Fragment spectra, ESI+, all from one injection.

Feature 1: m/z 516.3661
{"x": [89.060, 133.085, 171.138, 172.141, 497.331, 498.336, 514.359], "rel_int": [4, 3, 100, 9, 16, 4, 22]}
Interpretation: Low-mass fragments fit 171.138 C10H19O2+. Candidate ion formulas, none certain: C31H50NO5+ (score 0.14, explains 56%). Elutes at 298 s.

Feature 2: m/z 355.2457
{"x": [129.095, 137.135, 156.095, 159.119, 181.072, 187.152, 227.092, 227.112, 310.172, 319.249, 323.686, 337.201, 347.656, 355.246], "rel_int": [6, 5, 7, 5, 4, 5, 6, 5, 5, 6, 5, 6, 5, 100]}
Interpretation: Best ion formula, uncertain: C18H36NaO5+. Another ion of the same compound would help confirm this. Elutes at 286 s.

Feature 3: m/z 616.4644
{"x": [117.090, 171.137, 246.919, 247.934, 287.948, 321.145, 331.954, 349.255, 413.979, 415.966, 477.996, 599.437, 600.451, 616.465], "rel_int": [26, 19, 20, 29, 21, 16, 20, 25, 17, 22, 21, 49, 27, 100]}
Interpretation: Best ion formula, uncertain: C30H66NO11+. This scan alone may not settle the call. Much of the strong signal is not assigned to this ion. Elutes at 299 s.

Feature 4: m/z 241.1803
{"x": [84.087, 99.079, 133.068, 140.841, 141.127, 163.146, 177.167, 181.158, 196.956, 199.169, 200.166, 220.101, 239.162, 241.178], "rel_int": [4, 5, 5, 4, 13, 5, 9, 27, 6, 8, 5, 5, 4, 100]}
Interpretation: Best ion formula, uncertain: C14H25O3+. Elutes at 291 s.

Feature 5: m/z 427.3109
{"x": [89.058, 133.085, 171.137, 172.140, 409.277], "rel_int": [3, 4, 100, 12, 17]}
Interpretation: Candidate ion formulas, none certain: C22H43N4O2S+ (score 0.19, explains 72%). Elutes at 295 s.

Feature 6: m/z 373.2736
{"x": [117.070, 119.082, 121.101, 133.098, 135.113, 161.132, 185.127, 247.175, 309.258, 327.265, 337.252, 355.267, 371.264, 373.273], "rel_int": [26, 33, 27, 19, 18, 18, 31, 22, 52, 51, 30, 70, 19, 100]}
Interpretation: Precursor loses 2 H2O to 337.252, CH2O2 + H2O to 309.258. Low-mass fragments fit 161.132 C12H17+, 121.101 C9H13+, 117.070 C9H9+. Elutes at 293 s.

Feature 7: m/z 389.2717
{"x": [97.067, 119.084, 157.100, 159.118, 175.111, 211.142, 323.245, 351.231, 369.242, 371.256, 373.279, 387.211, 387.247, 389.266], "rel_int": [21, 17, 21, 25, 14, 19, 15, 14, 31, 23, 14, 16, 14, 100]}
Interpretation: Low-mass fragments fit 157.100 C12H13+. Elutes at 289 s.

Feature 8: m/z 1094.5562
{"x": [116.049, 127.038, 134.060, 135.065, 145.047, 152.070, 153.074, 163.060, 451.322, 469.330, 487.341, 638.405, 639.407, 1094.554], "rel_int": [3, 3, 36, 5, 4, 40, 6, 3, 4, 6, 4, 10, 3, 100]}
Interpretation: [M+H]+ of C55H83NO21; a weak lead is avenacin A-1, CNc1ccccc1C(=O)OC1CC2(C)C(O)CC3(C)C4(C)CCC5C(C)(CO)C(OC6OCC(OC7OC(CO)C(O)C(O)C7O)C(O)C6OC6OC(CO)C(O)C(O)C6O)CCC5(C)C4CC4OC43C2CC1(C)C=O or something close to it. Likely class: Prenol lipids. Elutes at 285 s.
Assigned peaks: m/z 116.049 C8H6N+ | m/z 127.038 C6H7O3+ | m/z 134.060 C8H8NO+ | m/z 152.070 C8H10NO2+ | m/z 163.060 C6H11O5+ | m/z 451.322 C33H41N+• | m/z 469.330 C30H45O4+ | m/z 487.341 C30H47O5+ | m/z 1094.554 C55H84NO21+ (precursor)
Candidates for C55H83NO21 [M+H]+, with the chance of each: avenacin A-1, CNc1ccccc1C(=O)OC1CC2(C)C(O)CC3(C)C4(C)CCC5C(C)(CO)C(OC6OCC(OC7OC(CO)C(O)C(O)C7O)C(O)C6OC6OC(CO)C(O)C(O)C6O)CCC5(C)C4CC4OC43C2CC1(C)C=O, p=0.55 | CNc1ccccc1C(=O)OC1CC2(C)CCC3(C)C4(C)CCC5C(C)(CO)C(OC6OCC(OC7OC(CO)C(O)C(O)C7O)C(O)C6OC6OC(CO)C(O)C(O)C6O)CCC5(C)C4CC4OC43C2(O)CC1(C)C=O, p=0.11 | CNc1ccc(C(=O)OC2CC3(C)CCC4(C)C5(C)CCC6C(C)(CO)C(OC7OCC(OC8OC(CO)C(O)C(O)C8O)C(O)C7OC7OC(CO)C(O)C(O)C7O)CCC6(C)C5CC5OC54C3(O)CC2(C)C=O)cc1, p=0.10 | other, p=0.24

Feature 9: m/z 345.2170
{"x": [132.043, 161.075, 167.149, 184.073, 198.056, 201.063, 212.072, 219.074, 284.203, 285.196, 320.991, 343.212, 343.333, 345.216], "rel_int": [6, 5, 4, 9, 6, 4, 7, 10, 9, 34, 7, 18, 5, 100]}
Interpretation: Best ion formula, uncertain: C20H29N2O3+. Elutes at 288 s.

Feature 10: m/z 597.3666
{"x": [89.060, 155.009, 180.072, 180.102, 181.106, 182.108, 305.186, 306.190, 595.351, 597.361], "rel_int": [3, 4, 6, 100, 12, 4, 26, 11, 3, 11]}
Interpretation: [M+H]+ of C33H48N4O6; best candidate, uncertain: Stercobilinogen, CCC1C(=O)NC(Cc2[nH]c(Cc3[nH]c(CC4NC(=O)C(C)C4CC)c(C)c3CCC(=O)O)c(CCC(=O)O)c2C)C1C. Likely class: Tetrapyrroles and derivatives. Elutes at 288 s.
Assigned peaks: m/z 155.009 C5H3N2O4+ | m/z 180.102 C10H14NO2+ | m/z 305.186 C17H25N2O3+ | m/z 597.361 C33H49N4O6+ (precursor)
Candidates for C33H48N4O6 [M+H]+, with the chance of each: Stercobilinogen, CCC1C(=O)NC(Cc2[nH]c(Cc3[nH]c(CC4NC(=O)C(C)C4CC)c(C)c3CCC(=O)O)c(CCC(=O)O)c2C)C1C, p=0.69 | other, p=0.31

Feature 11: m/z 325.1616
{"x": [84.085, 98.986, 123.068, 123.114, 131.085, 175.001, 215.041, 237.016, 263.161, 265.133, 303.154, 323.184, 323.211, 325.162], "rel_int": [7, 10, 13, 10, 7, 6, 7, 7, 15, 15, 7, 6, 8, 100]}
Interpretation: Best ion formula, uncertain: C15H26NaO6+. This scan alone may not settle the call. Elutes at 296 s.

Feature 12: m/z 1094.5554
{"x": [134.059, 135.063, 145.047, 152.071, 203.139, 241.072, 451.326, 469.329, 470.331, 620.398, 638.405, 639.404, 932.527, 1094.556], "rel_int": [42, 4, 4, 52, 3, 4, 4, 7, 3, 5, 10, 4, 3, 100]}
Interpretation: [M+H]+ of C55H83NO21; a weak lead is avenacin A-1, CNc1ccccc1C(=O)OC1CC2(C)C(O)CC3(C)C4(C)CCC5C(C)(CO)C(OC6OCC(OC7OC(CO)C(O)C(O)C7O)C(O)C6OC6OC(CO)C(O)C(O)C6O)CCC5(C)C4CC4OC43C2CC1(C)C=O or something close to it. Likely class: Prenol lipids. Elutes at 284 s.
Assigned peaks: m/z 134.059 C8H8NO+ | m/z 152.071 C8H10NO2+ | m/z 451.326 C23H47O8+ | m/z 469.329 C30H45O4+ | m/z 620.398 C31H58NO11+ | m/z 1094.556 C55H84NO21+ (precursor)
Candidates for C55H83NO21 [M+H]+, with the chance of each: avenacin A-1, CNc1ccccc1C(=O)OC1CC2(C)C(O)CC3(C)C4(C)CCC5C(C)(CO)C(OC6OCC(OC7OC(CO)C(O)C(O)C7O)C(O)C6OC6OC(CO)C(O)C(O)C6O)CCC5(C)C4CC4OC43C2CC1(C)C=O, p=0.55 | CNc1ccccc1C(=O)OC1CC2(C)CCC3(C)C4(C)CCC5C(C)(CO)C(OC6OCC(OC7OC(CO)C(O)C(O)C7O)C(O)C6OC6OC(CO)C(O)C(O)C6O)CCC5(C)C4CC4OC43C2(O)CC1(C)C=O, p=0.11 | CNc1ccc(C(=O)OC2CC3(C)CCC4(C)C5(C)CCC6C(C)(CO)C(OC7OCC(OC8OC(CO)C(O)C(O)C8O)C(O)C7OC7OC(CO)C(O)C(O)C7O)CCC6(C)C5CC5OC54C3(O)CC2(C)C=O)cc1, p=0.10 | other, p=0.24

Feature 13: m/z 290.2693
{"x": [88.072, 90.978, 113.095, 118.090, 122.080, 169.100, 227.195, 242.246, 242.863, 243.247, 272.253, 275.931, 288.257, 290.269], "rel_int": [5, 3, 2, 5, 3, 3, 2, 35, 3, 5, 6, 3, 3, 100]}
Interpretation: Ion C16H36NO3+, likely [M+H]+ of C16H35NO3; structure open. This scan alone may not settle the call. Elutes at 293 s.
Assigned peaks: m/z 113.095 C7H13O+ | m/z 122.080 C4H12NO3+ | m/z 242.246 C15H32NO+ (loss of CH4O2) | m/z 290.269 C16H36NO3+ (precursor)

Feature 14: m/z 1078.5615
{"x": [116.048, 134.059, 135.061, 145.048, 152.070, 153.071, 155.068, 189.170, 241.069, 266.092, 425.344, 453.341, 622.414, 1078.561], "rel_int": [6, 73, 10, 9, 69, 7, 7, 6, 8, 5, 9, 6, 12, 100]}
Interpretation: Best ion formula, uncertain: C55H84NO20+. Elutes at 296 s.
Assigned peaks: m/z 116.048 C8H6N+ | m/z 134.059 C8H8NO+ | m/z 145.048 C6H9O4+ | m/z 152.070 C8H10NO2+ | m/z 241.069 C11H13O6+ | m/z 453.341 C23H49O8+ | m/z 622.414 C31H60NO11+ | m/z 1078.561 C55H84NO20+ (precursor)
Candidates for C55H83NO20 [M+H]+, with the chance of each: CNc1ccccc1C(=O)OC1C(=O)C2(CO)C(O)CC3(C)C(=CCC4C5(C)CCC(OC6OC(COC7OC(COC8OCC(O)C(O)C8O)C(O)C(O)C7O)C(O)C(O)C6O)C(C)(C)C5CCC43C)C2CC1(C)C, p=0.20 | avenacin B-1, CNc1ccccc1C(=O)OC1CC2(C)C(O)CC3(C)C4(C)CCC5C(C)(C)C(OC6OCC(OC7OC(CO)C(O)C(O)C7O)C(O)C6OC6OC(CO)C(O)C(O)C6O)CCC5(C)C4CC4OC43C2CC1(C)C=O, p=0.07 | CNc1ccc(C(=O)OC2CC3(C)CCC4(C)C5(C)CCC6C(C)(C)C(OC7OCC(OC8OC(CO)C(O)C(O)C8O)C(O)C7OC7OC(CO)C(O)C(O)C7O)CCC6(C)C5CC5OC54C3(O)CC2(C)C=O)cc1, p=0.04 | other, p=0.69

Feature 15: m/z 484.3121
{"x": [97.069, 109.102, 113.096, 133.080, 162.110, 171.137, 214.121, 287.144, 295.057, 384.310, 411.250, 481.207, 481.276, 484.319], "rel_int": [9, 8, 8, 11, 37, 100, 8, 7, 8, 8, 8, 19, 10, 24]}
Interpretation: [M+NH4]+ of C22H42O10, probably CCCCCCCC(=O)OCCOCCOCCOCCOCCOCCOCC(=O)O. Likely class: Carboxylic acids and derivatives. This scan alone may not settle the call. Elutes at 298 s.
Assigned peaks: m/z 113.096 C7H13O+ | m/z 171.137 C10H19O2+ (piece *CCOC(=O)CCCCCCC) | m/z 214.121 C14H16NO+
Candidates for C22H42O10 [M+NH4]+, with the chance of each: CCCCCCCC(=O)OCCOCCOCCOCCOCCOCCOCC(=O)O, p=0.70 | other, p=0.30

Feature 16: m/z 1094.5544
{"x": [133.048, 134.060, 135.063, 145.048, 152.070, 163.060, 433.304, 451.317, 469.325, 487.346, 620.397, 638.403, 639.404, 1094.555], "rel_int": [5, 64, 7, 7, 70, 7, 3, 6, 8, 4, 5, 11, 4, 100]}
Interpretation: [M+H]+ of C55H83NO21; a weak lead is avenacin A-1, CNc1ccccc1C(=O)OC1CC2(C)C(O)CC3(C)C4(C)CCC5C(C)(CO)C(OC6OCC(OC7OC(CO)C(O)C(O)C7O)C(O)C6OC6OC(CO)C(O)C(O)C6O)CCC5(C)C4CC4OC43C2CC1(C)C=O or something close to it. Likely class: Prenol lipids. Elutes at 283 s.
Assigned peaks: m/z 134.060 C8H8NO+ | m/z 145.048 C6H9O4+ | m/z 152.070 C8H10NO2+ | m/z 163.060 C6H11O5+ | m/z 451.317 C30H43O3+ | m/z 620.397 C31H58NO11+ | m/z 638.403 C38H56NO7+ | m/z 1094.555 C55H84NO21+ (precursor)
Candidates for C55H83NO21 [M+H]+, with the chance of each: avenacin A-1, CNc1ccccc1C(=O)OC1CC2(C)C(O)CC3(C)C4(C)CCC5C(C)(CO)C(OC6OCC(OC7OC(CO)C(O)C(O)C7O)C(O)C6OC6OC(CO)C(O)C(O)C6O)CCC5(C)C4CC4OC43C2CC1(C)C=O, p=0.54 | CNc1ccccc1C(=O)OC1CC2(C)CCC3(C)C4(C)CCC5C(C)(CO)C(OC6OCC(OC7OC(CO)C(O)C(O)C7O)C(O)C6OC6OC(CO)C(O)C(O)C6O)CCC5(C)C4CC4OC43C2(O)CC1(C)C=O, p=0.11 | CNc1ccc(C(=O)OC2CC3(C)CCC4(C)C5(C)CCC6C(C)(CO)C(OC7OCC(OC8OC(CO)C(O)C(O)C8O)C(O)C7OC7OC(CO)C(O)C(O)C7O)CCC6(C)C5CC5OC54C3(O)CC2(C)C=O)cc1, p=0.10 | other, p=0.25

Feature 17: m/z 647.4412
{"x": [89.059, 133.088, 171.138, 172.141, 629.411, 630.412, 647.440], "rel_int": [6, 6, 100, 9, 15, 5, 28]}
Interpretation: Low-mass fragments fit 171.138 C10H19O2+, 89.059 C4H9O2+. Elutes at 299 s.

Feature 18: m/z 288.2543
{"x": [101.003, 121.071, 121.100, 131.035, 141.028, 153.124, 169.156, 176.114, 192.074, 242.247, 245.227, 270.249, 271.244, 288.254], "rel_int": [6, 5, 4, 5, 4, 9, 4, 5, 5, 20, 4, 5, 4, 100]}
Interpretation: The ion is C16H34NO3+. This scan alone may not settle the call. Elutes at 283 s.

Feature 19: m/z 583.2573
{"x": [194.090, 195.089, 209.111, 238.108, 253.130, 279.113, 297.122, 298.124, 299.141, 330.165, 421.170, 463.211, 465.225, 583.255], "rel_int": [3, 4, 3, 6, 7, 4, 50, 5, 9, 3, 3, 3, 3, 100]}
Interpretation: Best ion formula, uncertain: C33H35N4O6+. Elutes at 284 s.
Assigned peaks: m/z 209.111 C7H17N2O5+ | m/z 238.108 C15H14N2O+• | m/z 279.113 C17H15N2O2+ | m/z 297.122 C17H17N2O3+ | m/z 299.141 C22H19O+ | m/z 330.165 C14H24N3O6+ | m/z 421.170 C31H21N2+ | m/z 583.255 C33H35N4O6+ (precursor)

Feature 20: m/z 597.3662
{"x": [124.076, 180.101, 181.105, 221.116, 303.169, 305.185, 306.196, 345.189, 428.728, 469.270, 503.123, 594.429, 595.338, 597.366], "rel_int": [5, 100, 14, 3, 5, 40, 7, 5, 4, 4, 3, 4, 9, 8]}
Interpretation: [M+H]+ of C33H48N4O6; best candidate, uncertain: Stercobilinogen, CCC1C(=O)NC(Cc2[nH]c(Cc3[nH]c(CC4NC(=O)C(C)C4CC)c(C)c3CCC(=O)O)c(CCC(=O)O)c2C)C1C. Likely class: Tetrapyrroles and derivatives. Elutes at 288 s.
Assigned peaks: m/z 124.076 C7H10NO+ | m/z 180.101 C10H14NO2+ | m/z 303.169 C17H23N2O3+ | m/z 305.185 C17H25N2O3+ | m/z 306.196 C20H24N3+ | m/z 345.189 C18H25N4O3+ | m/z 597.366 C33H49N4O6+ (precursor)
Candidates for C33H48N4O6 [M+H]+, with the chance of each: Stercobilinogen, CCC1C(=O)NC(Cc2[nH]c(Cc3[nH]c(CC4NC(=O)C(C)C4CC)c(C)c3CCC(=O)O)c(CCC(=O)O)c2C)C1C, p=0.68 | other, p=0.32

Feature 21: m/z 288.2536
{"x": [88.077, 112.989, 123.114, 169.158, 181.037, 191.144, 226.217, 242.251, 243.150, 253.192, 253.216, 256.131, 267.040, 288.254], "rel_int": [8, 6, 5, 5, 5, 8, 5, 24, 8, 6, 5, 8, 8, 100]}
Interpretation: Precursor loses H2O + NH3 to 253.216. Elutes at 284 s.

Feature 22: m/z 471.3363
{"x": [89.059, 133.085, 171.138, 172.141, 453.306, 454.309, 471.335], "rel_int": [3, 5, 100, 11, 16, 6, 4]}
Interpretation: Low-mass fragments fit 171.138 C10H19O2+. Candidate ion formulas, none certain: C24H47N4O3S+ (score 0.12, explains 70%). Elutes at 296 s.

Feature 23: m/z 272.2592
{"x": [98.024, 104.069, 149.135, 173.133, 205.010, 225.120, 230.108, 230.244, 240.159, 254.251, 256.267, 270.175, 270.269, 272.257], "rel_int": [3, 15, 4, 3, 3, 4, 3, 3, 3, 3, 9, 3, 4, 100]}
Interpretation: Best ion formula, uncertain: C16H34NO2+. Elutes at 294 s.

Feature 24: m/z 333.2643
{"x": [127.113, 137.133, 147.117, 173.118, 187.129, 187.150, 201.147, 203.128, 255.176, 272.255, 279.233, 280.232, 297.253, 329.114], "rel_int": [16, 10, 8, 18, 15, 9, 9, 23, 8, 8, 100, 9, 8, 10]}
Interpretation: The ion is C18H37O5+. This scan alone may not settle the call. Elutes at 286 s.

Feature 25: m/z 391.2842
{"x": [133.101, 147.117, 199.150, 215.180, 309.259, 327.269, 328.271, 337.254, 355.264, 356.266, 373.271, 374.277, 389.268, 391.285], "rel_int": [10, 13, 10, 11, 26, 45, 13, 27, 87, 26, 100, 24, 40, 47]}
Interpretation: [M+H]+ of C24H38O4; best candidate, uncertain: 12-Ketolithocholic acid, CC(CCC(=O)O)C1CCC2C3CCC4CC(O)CCC4(C)C3CC(=O)C12C. Elutes at 293 s.

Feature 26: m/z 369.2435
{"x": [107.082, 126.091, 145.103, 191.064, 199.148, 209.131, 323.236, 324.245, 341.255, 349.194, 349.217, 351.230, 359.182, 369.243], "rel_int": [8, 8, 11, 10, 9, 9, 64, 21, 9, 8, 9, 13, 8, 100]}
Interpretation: Best ion formula, uncertain: C24H33O3+. Elutes at 285 s.
Assigned peaks: m/z 199.148 C15H19+ | m/z 209.131 C16H17+ | m/z 323.236 C23H31O+ (loss of CH2O2) | m/z 324.245 C23H32O+• | m/z 351.230 C24H31O2+ (loss of H2O)

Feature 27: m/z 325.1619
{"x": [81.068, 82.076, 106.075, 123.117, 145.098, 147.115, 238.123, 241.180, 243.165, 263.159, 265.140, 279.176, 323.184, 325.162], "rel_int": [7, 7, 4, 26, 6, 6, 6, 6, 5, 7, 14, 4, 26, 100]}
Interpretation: Best ion formula, uncertain: C15H26NaO6+. Elutes at 300 s.

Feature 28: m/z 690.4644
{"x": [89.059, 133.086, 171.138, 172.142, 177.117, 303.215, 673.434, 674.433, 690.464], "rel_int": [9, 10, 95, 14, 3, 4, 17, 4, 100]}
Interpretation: [M+NH4]+ of C32H64O14, probably CCCCCCCC(=O)OCCOCCOCCOCCOCCOCCOCCOCCOCCOCCOCCOCCO. Likely class: Fatty Acyls. Elutes at 300 s.
Assigned peaks: m/z 89.059 C4H9O2+ (piece *CCOCCO) | m/z 133.086 C6H13O3+ (piece *CCOCCOCCO) | m/z 171.138 C10H19O2+ (piece *CCOC(=O)CCCCCCC) | m/z 303.215 C16H31O5+ (piece *CCOCCOCCOCCOC(=O)CCCCCCC) | m/z 673.434 C32H65O14+ (loss of NH3) | m/z 674.433 C31H64NO14+ (loss of CH4) | m/z 690.464 C32H68NO14+ (precursor)
Candidates for C32H64O14 [M+NH4]+, with the chance of each: CCCCCCCC(=O)OCCOCCOCCOCCOCCOCCOCCOCCOCCOCCOCCOCCO, p=0.78 | other, p=0.22

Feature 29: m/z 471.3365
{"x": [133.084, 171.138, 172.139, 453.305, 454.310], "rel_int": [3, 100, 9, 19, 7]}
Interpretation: Low-mass fragments fit 171.138 C10H19O2+. Candidate ion formulas, none certain: C24H47N4O3S+ (score 0.14, explains 69%). Elutes at 297 s.

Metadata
Organism or sample type: Homo sapiens
Instrument: maXis impact HD
Material: stool (fecal swab)
Method: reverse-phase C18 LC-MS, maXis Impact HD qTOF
Extract: 90% ethanol-water
Title: American Gut Phase 1 - Metabolomics
